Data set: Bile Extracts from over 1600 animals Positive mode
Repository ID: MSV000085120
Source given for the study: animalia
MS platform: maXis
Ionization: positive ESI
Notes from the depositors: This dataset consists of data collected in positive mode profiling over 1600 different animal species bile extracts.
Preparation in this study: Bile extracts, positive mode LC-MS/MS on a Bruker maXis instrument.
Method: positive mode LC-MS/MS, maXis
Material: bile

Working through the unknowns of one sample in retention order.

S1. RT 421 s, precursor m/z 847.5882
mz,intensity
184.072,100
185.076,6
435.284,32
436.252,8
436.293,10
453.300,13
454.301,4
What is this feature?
Best ion formula, uncertain: C46H85N2NaO8P+. Another ion of the same compound would help confirm this.

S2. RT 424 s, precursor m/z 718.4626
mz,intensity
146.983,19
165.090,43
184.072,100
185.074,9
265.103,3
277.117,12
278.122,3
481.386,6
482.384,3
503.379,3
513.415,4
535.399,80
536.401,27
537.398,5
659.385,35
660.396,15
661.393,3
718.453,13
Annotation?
Best ion formula, uncertain: C35H70NNaO10P+.
Assigned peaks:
- m/z 146.983 C4H4O4P+
- m/z 165.090 C10H13O2+
- m/z 277.117 C10H23NaO5P+
- m/z 659.385 C32H61NaO10P+ loss of C3H9N

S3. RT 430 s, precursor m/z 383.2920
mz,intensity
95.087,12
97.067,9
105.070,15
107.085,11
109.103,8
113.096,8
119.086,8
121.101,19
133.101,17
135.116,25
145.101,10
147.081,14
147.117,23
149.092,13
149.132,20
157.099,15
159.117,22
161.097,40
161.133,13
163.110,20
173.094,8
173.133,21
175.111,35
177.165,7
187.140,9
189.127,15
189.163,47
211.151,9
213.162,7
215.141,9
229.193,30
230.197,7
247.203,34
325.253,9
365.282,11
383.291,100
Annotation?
Best ion formula, uncertain: C26H39O2+.
Chance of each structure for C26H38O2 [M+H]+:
- 0.18 Quingestrone, CC(=O)C1CCC2C3CC=C4C=C(OC5CCCC5)CCC4(C)C3CCC12C
- 0.82 not listed
Assigned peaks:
- m/z 105.070 C8H9+
- m/z 107.085 C8H11+
- m/z 113.096 C7H13O+
- m/z 119.086 C9H11+
- m/z 121.101 C9H13+
- m/z 133.101 C10H13+
- m/z 135.116 C10H15+
- m/z 145.101 C11H13+
- m/z 147.081 C10H11O+
- m/z 147.117 C11H15+
- m/z 149.132 C11H17+
- m/z 159.117 C12H15+
- m/z 161.133 C12H17+
- m/z 163.110 C11H15O+
- m/z 173.094 C12H13O+
- m/z 173.133 C13H17+
- m/z 175.111 C12H15O+
- m/z 189.127 C13H17O+ loss of C13H22O
- m/z 189.163 C14H21+ loss of C12H18O2
- m/z 215.141 C15H19O+ loss of C11H20O
- m/z 229.193 C17H25+ loss of C9H14O2
- m/z 247.203 C17H27O+ loss of C9H12O
- m/z 325.253 C23H33O+ loss of C3H6O
- m/z 365.282 C26H37O+ loss of H2O
- m/z 383.291 C26H39O2+ (precursor)

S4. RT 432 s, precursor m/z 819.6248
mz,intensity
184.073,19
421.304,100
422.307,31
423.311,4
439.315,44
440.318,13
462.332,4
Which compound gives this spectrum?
Best ion formula, uncertain: C54H84NaO4+.
Assigned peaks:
- m/z 421.304 C27H42NaO2+
- m/z 439.315 C27H44NaO3+

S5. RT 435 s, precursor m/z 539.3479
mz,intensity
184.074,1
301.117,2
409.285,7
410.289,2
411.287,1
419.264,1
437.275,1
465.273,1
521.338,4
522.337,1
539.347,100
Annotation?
Precursor loses H2O to 521.338. Tentative formulas, best first: C32H47N2O5+ (92% of fragment height).

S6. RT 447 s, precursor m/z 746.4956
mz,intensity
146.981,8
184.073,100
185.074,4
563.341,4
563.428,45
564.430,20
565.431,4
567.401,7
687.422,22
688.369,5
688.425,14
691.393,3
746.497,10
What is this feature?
Best ion formula, uncertain: C37H74NNaO10P+.
Assigned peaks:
- m/z 146.981 C2H5NaO4P+
- m/z 687.422 C34H65NaO10P+ loss of C3H9N
- m/z 746.497 C37H74NNaO10P+ (precursor)

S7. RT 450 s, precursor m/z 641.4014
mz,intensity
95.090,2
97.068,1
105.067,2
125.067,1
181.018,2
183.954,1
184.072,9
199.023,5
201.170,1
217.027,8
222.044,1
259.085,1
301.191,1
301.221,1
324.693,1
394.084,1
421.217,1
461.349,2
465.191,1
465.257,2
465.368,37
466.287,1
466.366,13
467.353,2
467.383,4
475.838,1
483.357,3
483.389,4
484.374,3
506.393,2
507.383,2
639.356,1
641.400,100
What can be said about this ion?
Best ion formula, uncertain: C36H58NaO8+.
Assigned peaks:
- m/z 199.023 C8H7O6+
- m/z 461.349 C25H49O7+ loss of C11H9NaO
- m/z 465.257 C27H38NaO5+ loss of C9H20O3
- m/z 465.368 C30H50NaO2+ loss of C6H8O6
- m/z 466.366 C28H50O5+•
- m/z 467.383 C30H52NaO2+ loss of C6H6O6
- m/z 641.400 C36H58NaO8+ (precursor)

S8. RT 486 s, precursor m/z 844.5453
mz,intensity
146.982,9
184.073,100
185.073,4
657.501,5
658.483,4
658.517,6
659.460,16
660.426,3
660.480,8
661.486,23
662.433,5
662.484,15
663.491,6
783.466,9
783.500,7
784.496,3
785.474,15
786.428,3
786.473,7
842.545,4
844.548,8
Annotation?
Best ion formula, uncertain: C46H80NNaO9P+. Another ion of the same compound would help confirm this.
Assigned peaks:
- m/z 146.982 C2H5NaO4P+
- m/z 785.474 C43H71NaO9P+ loss of C3H9N
- m/z 844.548 C46H80NNaO9P+ (precursor)

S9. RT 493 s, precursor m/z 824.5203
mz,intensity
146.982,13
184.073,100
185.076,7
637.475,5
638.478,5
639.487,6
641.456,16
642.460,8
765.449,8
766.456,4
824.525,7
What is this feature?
Best ion formula, uncertain: C46H76NNaO8P+.
Assigned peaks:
- m/z 146.982 C2H5NaO4P+
- m/z 765.449 C43H67NaO8P+ loss of C3H9N
- m/z 824.525 C46H76NNaO8P+ (precursor)

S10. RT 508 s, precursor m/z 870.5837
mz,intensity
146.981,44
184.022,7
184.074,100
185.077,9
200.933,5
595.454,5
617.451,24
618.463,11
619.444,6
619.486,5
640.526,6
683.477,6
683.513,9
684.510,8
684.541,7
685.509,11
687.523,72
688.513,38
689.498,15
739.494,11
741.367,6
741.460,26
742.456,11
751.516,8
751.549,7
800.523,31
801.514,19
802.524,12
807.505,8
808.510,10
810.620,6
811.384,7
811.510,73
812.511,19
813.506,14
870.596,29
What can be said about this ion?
Precursor loses C3H9N to 811.510, C5H8 to 802.524.

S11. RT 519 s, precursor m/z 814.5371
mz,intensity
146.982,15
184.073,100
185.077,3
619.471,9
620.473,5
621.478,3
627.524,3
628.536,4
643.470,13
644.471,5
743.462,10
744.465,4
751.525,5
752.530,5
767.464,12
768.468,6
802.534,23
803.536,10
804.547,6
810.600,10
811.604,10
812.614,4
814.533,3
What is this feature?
Best ion formula, uncertain: C45H78NNaO8P+. Another ion of the same compound would help confirm this.
Assigned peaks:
- m/z 146.982 C2H5NaO4P+
- m/z 620.473 C35H68NNaO4P+ loss of C10H10O4
- m/z 743.462 C41H69NaO8P+ loss of C4H9N
- m/z 752.530 C44H76NNaO5P+ loss of CH2O3
- m/z 814.533 C45H78NNaO8P+ (precursor)

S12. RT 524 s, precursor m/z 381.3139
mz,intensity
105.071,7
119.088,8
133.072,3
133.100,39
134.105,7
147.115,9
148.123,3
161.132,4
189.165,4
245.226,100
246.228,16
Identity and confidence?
Tentative formulas, best first: C27H41O+ (43% of fragment height). Assuming C27H41O+: assigned ions: 245.226 C18H29+, 161.132 C12H17+, 133.100 C10H13+, 105.071 C8H9+.

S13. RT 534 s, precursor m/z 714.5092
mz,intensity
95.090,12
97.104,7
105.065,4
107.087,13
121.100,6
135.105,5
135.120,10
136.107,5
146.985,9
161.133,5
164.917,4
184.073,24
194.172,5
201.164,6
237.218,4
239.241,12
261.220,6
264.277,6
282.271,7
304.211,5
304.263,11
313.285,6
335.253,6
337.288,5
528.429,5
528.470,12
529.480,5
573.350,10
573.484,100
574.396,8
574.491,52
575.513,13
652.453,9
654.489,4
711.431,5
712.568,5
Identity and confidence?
Best ion formula, uncertain: C39H73NO8P+. Likely class: Glycerophospholipids.
Assigned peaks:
- m/z 121.100 C9H13+
- m/z 146.985 C4H4O4P+
- m/z 161.133 C12H17+
- m/z 201.164 C15H21+
- m/z 261.220 C18H29O+
- m/z 304.211 C15H30NO5+
- m/z 304.263 C20H34NO+
- m/z 529.480 C32H65O5+ loss of C7H8NO3P
- m/z 573.350 C30H54O8P+ loss of C9H19N
- m/z 573.484 C37H65O4+ loss of C2H8NO4P
- m/z 574.491 C33H69NO4P+ loss of C6H4O4

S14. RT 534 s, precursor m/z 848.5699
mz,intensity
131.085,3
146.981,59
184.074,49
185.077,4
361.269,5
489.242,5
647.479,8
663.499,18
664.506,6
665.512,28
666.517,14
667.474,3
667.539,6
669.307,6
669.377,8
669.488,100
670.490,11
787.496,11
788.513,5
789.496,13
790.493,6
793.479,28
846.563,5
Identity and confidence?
A weak lead: PC 40:7;O, C48H82NO9P, [M+H]+. This scan alone may not settle the call.
Assigned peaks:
- m/z 489.242 C27H38O6P+
- m/z 647.479 C39H68O5P+

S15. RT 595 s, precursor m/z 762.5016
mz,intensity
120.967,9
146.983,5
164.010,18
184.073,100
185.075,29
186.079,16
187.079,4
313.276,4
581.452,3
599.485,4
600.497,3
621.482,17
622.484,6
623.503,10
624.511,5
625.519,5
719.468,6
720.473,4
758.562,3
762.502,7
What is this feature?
Best ion formula, uncertain: C41H74NNaO8P+.
Assigned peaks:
- m/z 120.967 C2H2O4P+
- m/z 146.983 C4H4O4P+
- m/z 621.482 C39H66NaO4+ loss of C2H8NO4P
- m/z 762.502 C41H74NNaO8P+ (precursor)
